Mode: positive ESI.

dict(spectrum="F1", precursor_mz=113.0347, energy=35, mz=[113.0351, 70.0292, 96.0085, 95.0862, 67.0545, 55.0546, 57.0338, 65.9315, 93.0702, 59.0330, 98.1028], intensity=[100, 85, 52, 41, 24, 12, 12, 9, 8, 8, 7], annotation=["C4H5N2O2+ precursor", "C3H4NO+", "C4H2NO2+", "", "", "", "C3H5O+", "", "", "", ""])
Call: [M+H]+ of C4H4N2O2; probably Uracil, O=c1cc[nH]c(=O)[nH]1 or a near isomer. Likely class: Diazines. Retention 142 s.
Candidates for C4H4N2O2 [M+H]+, with the chance of each: Uracil, O=c1cc[nH]c(=O)[nH]1, p=37% | something else, p=63%

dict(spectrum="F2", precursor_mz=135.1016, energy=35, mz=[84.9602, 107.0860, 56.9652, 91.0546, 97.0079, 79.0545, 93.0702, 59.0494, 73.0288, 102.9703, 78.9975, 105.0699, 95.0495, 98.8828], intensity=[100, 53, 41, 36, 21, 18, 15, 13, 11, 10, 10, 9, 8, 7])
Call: Ion formula probably C6H15O3+. Some main peaks are unassigned, so the spectrum may be mixed. The spectrum may be mixed. Retention 142 s.

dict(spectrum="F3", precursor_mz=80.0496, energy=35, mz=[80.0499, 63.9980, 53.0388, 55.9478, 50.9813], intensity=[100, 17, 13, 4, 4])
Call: Ion formula probably C5H6N+. Possibly formed in the source. Retention 142 s.

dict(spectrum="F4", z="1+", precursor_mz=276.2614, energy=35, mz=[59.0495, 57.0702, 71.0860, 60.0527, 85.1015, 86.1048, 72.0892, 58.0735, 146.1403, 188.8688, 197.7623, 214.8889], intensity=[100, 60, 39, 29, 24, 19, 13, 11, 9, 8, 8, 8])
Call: C16H35O3+; most likely C16H34O3 as [M+H]+. No structure assigned. What was isolated is the M+1 isotope of that ion. Retention 144 s.

dict(spectrum="F5", z="1+", precursor_mz=279.1591, energy=35, mz=[149.0239, 57.0702, 219.0575, 84.0446, 121.0287, 201.0470, 59.0494], intensity=[100, 10, 7, 6, 4, 4, 3], annotation=["C8H5O3+", "C4H9+", "", "", "C7H5O2+", "", ""])
Call: [M+H]+ of C16H22O4; probably Dibutyl phthalate, CCCCOC(=O)c1ccccc1C(=O)OCCCC or a near isomer. Likely class: Benzene and substituted derivatives. Retention 144 s.
Candidates for C16H22O4 [M+H]+, with the chance of each: Dibutyl phthalate, CCCCOC(=O)c1ccccc1C(=O)OCCCC, p=82% | Diisobutyl phthalate, CC(C)COC(=O)c1ccccc1C(=O)OCC(C)C, p=6% | something else, p=12%

dict(spectrum="F6", z="1+", precursor_mz=89.0599, energy=35, mz=[61.0288, 87.0428, 75.9579, 68.9306], intensity=[100, 2, 2, 2], annotation=["C2H5O2+", "", "", ""])
Call: C4H9O2+; most likely C4H8O2 as [M+H]+. No structure assigned. Retention 144 s.
Candidates for C4H8O2 [M+H]+, with the chance of each: Ethyl acetate, CCOC(C)=O, p=24% | 1,4-Dioxane, C1COCCO1, p=16% | 1-ethoxyethenolate, C=C(O)OCC, p=6% | something else, p=54%

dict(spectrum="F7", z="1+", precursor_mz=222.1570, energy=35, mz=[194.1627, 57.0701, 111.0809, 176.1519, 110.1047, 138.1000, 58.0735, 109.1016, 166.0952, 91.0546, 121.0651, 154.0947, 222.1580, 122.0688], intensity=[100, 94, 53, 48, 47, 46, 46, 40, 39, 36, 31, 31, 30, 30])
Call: Ion formula C14H21O2+; adduct and structure open. What was isolated is the M+1 isotope of that ion. Retention 144 s.

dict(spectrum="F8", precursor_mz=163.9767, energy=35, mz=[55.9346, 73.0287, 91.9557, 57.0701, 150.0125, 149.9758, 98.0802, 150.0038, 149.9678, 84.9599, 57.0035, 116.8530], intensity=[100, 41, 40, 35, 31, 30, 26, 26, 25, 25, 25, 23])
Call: Probably not a sample metabolite as such: iron adduct ion, FeC3H8O4+. A better scan would help confirm this. Retention 144 s.

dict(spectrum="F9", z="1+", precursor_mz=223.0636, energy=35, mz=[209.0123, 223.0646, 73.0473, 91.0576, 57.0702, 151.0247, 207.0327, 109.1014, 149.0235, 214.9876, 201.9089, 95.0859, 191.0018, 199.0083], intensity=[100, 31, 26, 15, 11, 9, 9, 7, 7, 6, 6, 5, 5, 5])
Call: Reads as metal adduct ion. Retention 145 s.

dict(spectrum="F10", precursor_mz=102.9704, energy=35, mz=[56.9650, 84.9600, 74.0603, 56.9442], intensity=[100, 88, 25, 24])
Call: Reads as inorganic or metal-containing ion. A better scan would help confirm this. Retention 146 s.

dict(spectrum="F11", z="1+", precursor_mz=255.2318, energy=35, mz=[57.0702, 55.0545, 69.0701, 83.0858, 95.0860, 81.0701, 149.1328, 150.0000, 67.0544, 149.9813, 219.2119, 252.8182, 149.9733, 188.0564], intensity=[100, 94, 94, 55, 51, 48, 45, 38, 35, 34, 30, 28, 27, 26], annotation=["C4H9+", "C4H7+", "C5H9+", "C6H11+", "C7H11+", "C6H9+", "", "", "C5H7+", "", "C16H27+", "", "", ""])
Call: C16H31O2+; most likely C16H30O2 as [M+H]+. No structure assigned. Retention 146 s.

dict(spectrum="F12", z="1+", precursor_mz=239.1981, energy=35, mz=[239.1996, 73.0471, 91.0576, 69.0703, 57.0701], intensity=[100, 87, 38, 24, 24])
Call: Reads as siloxane background ion. A better scan would help confirm this. Retention 147 s.

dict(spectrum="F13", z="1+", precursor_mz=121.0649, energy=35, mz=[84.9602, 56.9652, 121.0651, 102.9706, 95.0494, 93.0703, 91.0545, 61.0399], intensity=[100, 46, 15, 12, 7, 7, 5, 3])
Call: Ion formula probably C8H9O+. The call may need more than this one scan. Some main peaks are unassigned, so the spectrum may be mixed. The spectrum may be mixed. Retention 147 s.

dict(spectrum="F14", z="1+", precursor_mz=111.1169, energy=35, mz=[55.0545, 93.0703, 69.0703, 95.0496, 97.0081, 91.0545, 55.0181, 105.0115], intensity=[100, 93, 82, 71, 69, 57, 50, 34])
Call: Ion formula C8H15+; adduct and structure open. Some main peaks are unassigned, so the spectrum may be mixed. The spectrum may be mixed. Retention 147 s.

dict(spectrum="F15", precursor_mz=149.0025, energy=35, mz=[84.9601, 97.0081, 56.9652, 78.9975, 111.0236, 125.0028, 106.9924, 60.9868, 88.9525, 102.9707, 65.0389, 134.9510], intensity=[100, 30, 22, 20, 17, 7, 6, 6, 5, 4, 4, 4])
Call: Probably not a sample metabolite as such: calcium adduct ion, CaC5H5N2O+. The spectrum may be mixed. Retention 148 s.

dict(spectrum="F16", z="1+", precursor_mz=124.0394, energy=35, mz=[124.0398, 80.0499, 96.0448, 83.0608, 112.0392], intensity=[100, 53, 39, 8, 8], annotation=["C6H6NO2+ precursor", "C5H6N+", "C5H6NO+", "", ""])
Call: Likely nicotinic acid, O=C(O)c1cccnc1 (C6H5NO2, [M+H]+). Retention 148 s.
Candidates for C6H5NO2 [M+H]+, with the chance of each: nicotinic acid, O=C(O)c1cccnc1, p=74% | Isonicotinic acid, O=C(O)c1ccncc1, p=7% | 1,4-dihydrofuro[3,4-b]pyrrol-6-one, O=C1OCc2cc[nH]c21, p=3% | something else, p=16%

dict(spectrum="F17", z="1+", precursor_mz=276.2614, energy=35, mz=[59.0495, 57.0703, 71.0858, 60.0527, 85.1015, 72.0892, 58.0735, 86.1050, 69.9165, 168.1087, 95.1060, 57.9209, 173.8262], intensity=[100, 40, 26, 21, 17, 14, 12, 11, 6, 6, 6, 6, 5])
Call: C16H35O3+; most likely C16H34O3 as [M+H]+. No structure assigned. What was isolated is the M+1 isotope of that ion. Retention 149 s.

dict(spectrum="F18", z="1+", precursor_mz=279.1591, energy=35, mz=[149.0239, 57.0703, 219.0582, 121.0292, 59.0495, 84.0448], intensity=[100, 9, 5, 5, 3, 2], annotation=["C8H5O3+", "C4H9+", "", "C7H5O2+", "", ""])
Call: [M+H]+ of C16H22O4; probably Dibutyl phthalate, CCCCOC(=O)c1ccccc1C(=O)OCCCC or a near isomer. Retention 149 s.
Candidates for C16H22O4 [M+H]+, with the chance of each: Dibutyl phthalate, CCCCOC(=O)c1ccccc1C(=O)OCCCC, p=82% | Diisobutyl phthalate, CC(C)COC(=O)c1ccccc1C(=O)OCC(C)C, p=6% | something else, p=12%

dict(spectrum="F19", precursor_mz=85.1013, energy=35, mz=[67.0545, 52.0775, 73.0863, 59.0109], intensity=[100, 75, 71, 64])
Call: Ion formula probably C6H13+. Some main peaks are unassigned, so the spectrum may be mixed. The spectrum may be mixed. Retention 149 s.

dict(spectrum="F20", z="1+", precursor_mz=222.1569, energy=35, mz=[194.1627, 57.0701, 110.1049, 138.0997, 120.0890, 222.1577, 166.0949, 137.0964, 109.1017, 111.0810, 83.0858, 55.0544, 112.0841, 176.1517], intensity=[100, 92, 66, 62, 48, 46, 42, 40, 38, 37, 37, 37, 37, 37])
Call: Ion formula C14H21O2+; adduct and structure open. What was isolated is the M+1 isotope of that ion. Retention 149 s.

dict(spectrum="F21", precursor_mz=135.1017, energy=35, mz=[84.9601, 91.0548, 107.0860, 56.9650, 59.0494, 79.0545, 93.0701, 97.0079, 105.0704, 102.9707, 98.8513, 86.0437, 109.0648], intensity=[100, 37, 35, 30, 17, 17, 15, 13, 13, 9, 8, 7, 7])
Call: Ion formula probably C6H15O3+. Some main peaks are unassigned, so the spectrum may be mixed. The spectrum may be mixed. Retention 149 s.

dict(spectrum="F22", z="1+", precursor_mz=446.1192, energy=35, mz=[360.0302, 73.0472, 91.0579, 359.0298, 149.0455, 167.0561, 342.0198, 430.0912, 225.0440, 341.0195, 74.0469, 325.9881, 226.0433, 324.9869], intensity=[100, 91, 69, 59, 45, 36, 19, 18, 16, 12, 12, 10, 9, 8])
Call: Reads as siloxane background ion. Retention 151 s.

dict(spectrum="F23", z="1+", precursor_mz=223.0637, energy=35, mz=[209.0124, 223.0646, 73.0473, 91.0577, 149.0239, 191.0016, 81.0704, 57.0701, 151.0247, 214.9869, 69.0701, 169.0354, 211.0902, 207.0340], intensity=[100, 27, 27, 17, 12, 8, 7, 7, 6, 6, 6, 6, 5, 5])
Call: Fragments with one fitting formula: 81.0704 C6H9+, 69.0701 C5H9+, 57.0701 C4H9+. Retention 151 s.

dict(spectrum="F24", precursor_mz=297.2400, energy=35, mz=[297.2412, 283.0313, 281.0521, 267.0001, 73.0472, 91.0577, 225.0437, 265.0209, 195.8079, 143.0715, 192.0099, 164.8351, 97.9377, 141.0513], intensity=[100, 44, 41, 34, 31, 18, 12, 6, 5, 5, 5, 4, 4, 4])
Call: Ion formula C16H34NaO3+; adduct and structure open. Another ion of the same compound would help confirm this. Some main peaks are unassigned, so the spectrum may be mixed. The spectrum may be mixed. Retention 151 s.

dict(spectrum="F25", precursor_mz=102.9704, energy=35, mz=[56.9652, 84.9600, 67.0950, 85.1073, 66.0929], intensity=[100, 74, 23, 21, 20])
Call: Reads as inorganic or metal-containing ion. A better scan would help confirm this. Retention 151 s.

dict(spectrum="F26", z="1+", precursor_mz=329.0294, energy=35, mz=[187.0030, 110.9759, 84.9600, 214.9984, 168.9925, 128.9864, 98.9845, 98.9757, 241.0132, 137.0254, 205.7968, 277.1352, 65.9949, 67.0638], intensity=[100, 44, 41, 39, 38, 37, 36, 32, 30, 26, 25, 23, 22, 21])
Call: Probably not a sample metabolite as such: calcium adduct ion, CaC10H13N2O8+. A better scan would help confirm this. Retention 151 s.

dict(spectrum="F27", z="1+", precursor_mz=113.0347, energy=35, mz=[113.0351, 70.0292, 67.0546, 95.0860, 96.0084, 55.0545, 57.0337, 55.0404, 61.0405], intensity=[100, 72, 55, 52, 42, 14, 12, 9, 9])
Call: C4H5N2O2+; most likely C4H4N2O2 as [M+H]+. No structure assigned. Retention 152 s.

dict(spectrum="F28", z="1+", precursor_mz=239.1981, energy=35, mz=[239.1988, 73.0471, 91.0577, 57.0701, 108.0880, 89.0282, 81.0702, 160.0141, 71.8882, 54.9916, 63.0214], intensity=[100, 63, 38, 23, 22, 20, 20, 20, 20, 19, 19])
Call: Reads as siloxane background ion. A better scan would help confirm this. Retention 152 s.

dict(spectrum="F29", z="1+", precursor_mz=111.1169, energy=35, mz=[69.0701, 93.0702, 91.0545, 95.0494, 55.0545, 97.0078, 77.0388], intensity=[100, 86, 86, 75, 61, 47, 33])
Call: Ion formula C8H15+; adduct and structure open. The spectrum may be mixed. Retention 152 s.

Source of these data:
Source: Vibrio cholerae
Mass spectrometer: Thermo Fusion Orbitrap
Strain: N16961 background
Method: rp pos
Material: bacterial cells
Run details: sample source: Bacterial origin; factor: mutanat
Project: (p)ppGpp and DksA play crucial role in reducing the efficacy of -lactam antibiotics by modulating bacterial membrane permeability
